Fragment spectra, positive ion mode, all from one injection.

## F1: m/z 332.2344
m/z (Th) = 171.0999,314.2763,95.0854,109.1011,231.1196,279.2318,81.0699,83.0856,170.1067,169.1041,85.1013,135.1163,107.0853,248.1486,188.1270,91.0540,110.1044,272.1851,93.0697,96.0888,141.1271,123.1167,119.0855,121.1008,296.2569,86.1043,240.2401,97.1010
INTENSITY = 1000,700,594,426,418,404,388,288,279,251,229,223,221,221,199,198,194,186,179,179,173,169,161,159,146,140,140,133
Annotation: Low-mass fragments fit 141.1271 C9H17O+, 135.1163 C10H15+, 123.1167 C9H15+, 121.1008 C9H13+, 119.0855 C9H11+, 109.1011 C8H13+, 107.0853 C8H11+, 97.1010 C7H13+, 95.0854 C7H11+, 93.0697 C7H9+, 91.0540 C7H7+, 85.1013 C6H13+, 83.0856 C6H11+, 81.0699 C6H9+. Often a marker: 91.0540 (benzyl or tropylium); isomers are possible. Formula: undetermined. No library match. It comes off at 10.5 min.

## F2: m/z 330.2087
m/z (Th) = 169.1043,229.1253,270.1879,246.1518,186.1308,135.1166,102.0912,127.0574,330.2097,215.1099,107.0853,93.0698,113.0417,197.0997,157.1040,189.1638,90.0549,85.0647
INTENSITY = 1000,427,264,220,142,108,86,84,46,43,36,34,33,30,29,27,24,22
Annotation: Low-mass fragments fit 135.1166 C10H15+, 102.0912 C5H12NO+. Formula: undetermined. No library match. It comes off at 10.5 min.

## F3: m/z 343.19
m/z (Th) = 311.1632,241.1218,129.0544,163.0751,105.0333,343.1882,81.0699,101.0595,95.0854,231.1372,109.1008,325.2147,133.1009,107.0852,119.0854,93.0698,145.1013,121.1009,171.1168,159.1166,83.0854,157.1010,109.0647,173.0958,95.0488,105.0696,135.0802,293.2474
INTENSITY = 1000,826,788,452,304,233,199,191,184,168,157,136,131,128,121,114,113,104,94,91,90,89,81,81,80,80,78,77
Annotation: Low-mass fragments fit 171.1168 C13H15+, 159.1166 C12H15+, 157.1010 C12H13+, 135.0802 C9H11O+, 129.0544 C6H9O3+, 121.1009 C9H13+, 119.0854 C9H11+, 109.1008 C8H13+, 109.0647 C7H9O+, 107.0852 C8H11+, 105.0696 C8H9+, 101.0595 C5H9O2+, 95.0854 C7H11+, 95.0488 C6H7O+, 93.0698 C7H9+, 83.0854 C6H11+, 81.0699 C6H9+. Formula: undetermined. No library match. It comes off at 10.5 min.

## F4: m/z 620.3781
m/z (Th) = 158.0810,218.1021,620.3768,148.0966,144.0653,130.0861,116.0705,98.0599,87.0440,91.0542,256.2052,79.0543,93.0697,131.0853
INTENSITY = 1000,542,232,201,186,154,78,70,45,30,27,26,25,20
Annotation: Low-mass fragments fit 158.0810 C7H12NO3+, 148.0966 C6H14NO3+, 144.0653 C6H10NO3+, 130.0861 C6H12NO2+, 116.0705 C5H10NO2+, 98.0599 C5H8NO+. Formula: undetermined. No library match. It comes off at 10.5 min.

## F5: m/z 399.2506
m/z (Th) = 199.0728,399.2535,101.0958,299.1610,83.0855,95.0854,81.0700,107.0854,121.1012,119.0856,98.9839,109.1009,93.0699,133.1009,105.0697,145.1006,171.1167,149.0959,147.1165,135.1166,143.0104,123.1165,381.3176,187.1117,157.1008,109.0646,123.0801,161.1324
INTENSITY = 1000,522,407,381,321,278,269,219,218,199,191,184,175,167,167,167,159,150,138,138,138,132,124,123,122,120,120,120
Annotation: Low-mass fragments fit 171.1167 C13H15+, 161.1324 C12H17+, 157.1008 C12H13+, 149.0959 C10H13O+, 147.1165 C11H15+, 135.1166 C10H15+, 123.1165 C9H15+, 123.0801 C8H11O+, 121.1012 C9H13+, 119.0856 C9H11+, 109.1009 C8H13+, 109.0646 C7H9O+, 107.0854 C8H11+, 105.0697 C8H9+, 101.0958 C6H13O+, 95.0854 C7H11+, 93.0699 C7H9+, 83.0855 C6H11+, 81.0700 C6H9+. Formula: undetermined. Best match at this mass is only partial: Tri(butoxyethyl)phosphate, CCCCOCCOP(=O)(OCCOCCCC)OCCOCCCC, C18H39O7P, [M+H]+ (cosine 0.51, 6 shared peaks). It comes off at 10.5 min.

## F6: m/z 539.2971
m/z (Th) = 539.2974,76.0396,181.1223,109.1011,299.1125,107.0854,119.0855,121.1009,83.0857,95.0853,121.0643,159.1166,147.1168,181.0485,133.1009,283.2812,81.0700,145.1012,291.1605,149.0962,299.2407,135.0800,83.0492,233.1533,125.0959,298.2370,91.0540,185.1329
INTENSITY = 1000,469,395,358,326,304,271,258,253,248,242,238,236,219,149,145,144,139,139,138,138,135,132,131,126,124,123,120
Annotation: Low-mass fragments fit 159.1166 C12H15+, 149.0962 C10H13O+, 147.1168 C11H15+, 135.0800 C9H11O+, 125.0959 C8H13O+, 121.1009 C9H13+, 121.0643 C8H9O+, 119.0855 C9H11+, 109.1011 C8H13+, 107.0854 C8H11+, 95.0853 C7H11+, 91.0540 C7H7+, 83.0857 C6H11+, 83.0492 C5H7O+, 81.0700 C6H9+, 76.0396 C2H6NO2+. Often a marker: 91.0540 (benzyl or tropylium); isomers are possible. Formula: undetermined. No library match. It comes off at 10.6 min.

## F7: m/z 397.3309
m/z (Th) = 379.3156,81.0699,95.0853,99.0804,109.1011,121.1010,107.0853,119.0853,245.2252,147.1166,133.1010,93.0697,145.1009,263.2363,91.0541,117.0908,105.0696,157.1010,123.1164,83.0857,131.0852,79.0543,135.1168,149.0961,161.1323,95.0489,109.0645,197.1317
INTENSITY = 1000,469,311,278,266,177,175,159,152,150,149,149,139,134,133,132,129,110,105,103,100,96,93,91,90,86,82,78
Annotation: Low-mass fragments fit 161.1323 C12H17+, 157.1010 C12H13+, 149.0961 C10H13O+, 147.1166 C11H15+, 135.1168 C10H15+, 131.0852 C10H11+, 123.1164 C9H15+, 121.1010 C9H13+, 119.0853 C9H11+, 117.0908 C6H13O2+, 109.1011 C8H13+, 109.0645 C7H9O+, 107.0853 C8H11+, 105.0696 C8H9+, 99.0804 C6H11O+, 95.0853 C7H11+, 95.0489 C6H7O+, 93.0697 C7H9+, 91.0541 C7H7+, 83.0857 C6H11+, 81.0699 C6H9+, 79.0543 C6H7+. Formula: undetermined. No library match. It comes off at 10.6 min.

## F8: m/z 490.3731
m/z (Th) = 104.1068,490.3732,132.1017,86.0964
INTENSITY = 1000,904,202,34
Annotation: Low-mass fragments fit 132.1017 C6H14NO2+, 104.1068 C5H14NO+. Often a marker: 104.1068 (choline); isomers are possible. Formula: undetermined. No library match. It comes off at 10.6 min.
